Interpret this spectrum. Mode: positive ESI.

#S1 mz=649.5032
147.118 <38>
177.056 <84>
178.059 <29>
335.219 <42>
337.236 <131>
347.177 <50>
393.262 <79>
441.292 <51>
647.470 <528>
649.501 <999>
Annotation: Ion formula probably C37H70NaO7+. This scan alone may not settle the call. Elutes at 621 s.

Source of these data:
Source given for the study: food metagenome
Instrument: maXis
This injection: extract: ethanol; method: C18 RP-UHPLC, Bruker maXis Impact Q-TOF, positive mode LC-MS/MS; material: food and beverage
Title: Global Foodomics dataset 3500
MassIVE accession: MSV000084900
